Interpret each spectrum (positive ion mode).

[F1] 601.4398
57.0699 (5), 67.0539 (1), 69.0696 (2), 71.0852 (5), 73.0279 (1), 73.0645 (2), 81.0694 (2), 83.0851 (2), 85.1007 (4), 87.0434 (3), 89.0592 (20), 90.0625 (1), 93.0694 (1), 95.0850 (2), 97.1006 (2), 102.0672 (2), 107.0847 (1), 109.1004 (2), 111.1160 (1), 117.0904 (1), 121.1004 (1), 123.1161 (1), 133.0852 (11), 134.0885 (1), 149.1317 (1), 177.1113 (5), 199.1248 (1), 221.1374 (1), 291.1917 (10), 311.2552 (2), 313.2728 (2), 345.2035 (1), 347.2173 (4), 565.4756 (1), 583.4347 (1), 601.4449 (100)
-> Fragments with one fitting formula: 133.0852 C6H13O3+, 117.0904 C6H13O2+, 109.1004 C8H13+, 97.1006 C7H13+, 95.0850 C7H11+, 89.0592 C4H9O2+, 87.0434 C4H7O2+, 85.1007 C6H13+, 83.0851 C6H11+, 81.0694 C6H9+, 73.0645 C4H9O+, 73.0279 C3H5O2+, 71.0852 C5H11+, 69.0696 C5H9+, 57.0699 C4H9+. Often a marker: 133.0852 (polyethylene glycol unit), 89.0592 (polyethylene glycol unit); isomers are possible. No formula scored well. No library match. It comes off at 12.4 min.

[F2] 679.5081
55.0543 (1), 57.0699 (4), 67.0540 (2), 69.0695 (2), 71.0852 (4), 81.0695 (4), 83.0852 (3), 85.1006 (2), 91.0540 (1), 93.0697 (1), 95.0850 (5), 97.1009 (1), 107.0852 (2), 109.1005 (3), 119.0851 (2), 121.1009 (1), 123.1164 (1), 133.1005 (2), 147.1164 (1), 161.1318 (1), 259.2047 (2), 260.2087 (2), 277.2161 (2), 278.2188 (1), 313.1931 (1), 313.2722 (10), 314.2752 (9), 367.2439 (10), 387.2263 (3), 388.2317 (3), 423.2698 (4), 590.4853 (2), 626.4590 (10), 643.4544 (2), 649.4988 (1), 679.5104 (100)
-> Ion formula probably C38H72NaO8+. This spectrum alone may not be enough to confirm it. It comes off at 12.5 min.
Annotated peaks: m/z 55.0543 C4H7+; m/z 57.0699 C4H9+; m/z 67.0540 C5H7+; m/z 69.0695 C5H9+; m/z 71.0852 C5H11+; m/z 81.0695 C6H9+; m/z 83.0852 C6H11+; m/z 85.1006 C6H13+; m/z 91.0540 C7H7+; m/z 93.0697 C7H9+; m/z 95.0850 C7H11+; m/z 97.1009 C7H13+; m/z 107.0852 C8H11+; m/z 109.1005 C8H13+; m/z 119.0851 C9H11+; m/z 121.1009 C9H13+; m/z 123.1164 C9H15+; m/z 133.1005 C10H13+; m/z 147.1164 C11H15+; m/z 161.1318 C12H17+; m/z 259.2047 C18H27O+; m/z 313.2722 C19H37O3+; m/z 367.2439 C19H36NaO5+; m/z 423.2698 C22H40NaO6+; m/z 649.4988 C37H70NaO7+ loss of CH2O; m/z 679.5104 C38H72NaO8+ (precursor)

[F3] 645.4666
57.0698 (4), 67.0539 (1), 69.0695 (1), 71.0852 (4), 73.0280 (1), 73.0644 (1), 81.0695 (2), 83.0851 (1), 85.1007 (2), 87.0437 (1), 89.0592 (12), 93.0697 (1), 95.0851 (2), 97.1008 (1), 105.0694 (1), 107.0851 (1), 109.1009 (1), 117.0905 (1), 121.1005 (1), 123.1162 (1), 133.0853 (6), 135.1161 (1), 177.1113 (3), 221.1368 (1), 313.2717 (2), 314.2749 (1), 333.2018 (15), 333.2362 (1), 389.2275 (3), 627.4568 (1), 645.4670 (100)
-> C37H66NaO7+; most likely C37H66O7 as [M+Na]+. No structure assigned. It comes off at 12.6 min.
Annotated peaks: m/z 57.0698 C4H9+; m/z 67.0539 C5H7+; m/z 69.0695 C5H9+; m/z 71.0852 C5H11+; m/z 73.0280 C3H5O2+; m/z 73.0644 C4H9O+; m/z 81.0695 C6H9+; m/z 83.0851 C6H11+; m/z 85.1007 C6H13+; m/z 87.0437 C4H7O2+; m/z 93.0697 C7H9+; m/z 95.0851 C7H11+; m/z 97.1008 C7H13+; m/z 105.0694 C8H9+; m/z 107.0851 C8H11+; m/z 109.1009 C8H13+; m/z 117.0905 C6H13O2+; m/z 121.1005 C9H13+; m/z 123.1162 C9H15+; m/z 135.1161 C10H15+; m/z 313.2717 C19H37O3+; m/z 333.2018 C18H30NaO4+; m/z 389.2275 C21H34NaO5+; m/z 627.4568 C37H64NaO6+ loss of H2O; m/z 645.4670 C37H66NaO7+ (precursor)

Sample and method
Listed for the study as a whole: environmental samples, Synechococcus
Instrument: Q Exactive Plus
Preparation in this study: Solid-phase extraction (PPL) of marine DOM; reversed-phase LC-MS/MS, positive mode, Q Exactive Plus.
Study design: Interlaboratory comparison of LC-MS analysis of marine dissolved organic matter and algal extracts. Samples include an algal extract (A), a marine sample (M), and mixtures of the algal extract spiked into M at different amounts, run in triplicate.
Material: algal extract
Method: positive mode MS2, Q Exactive Plus
Title: DOM Inter-Laboratory-LCMS-2021-Lab030
MassIVE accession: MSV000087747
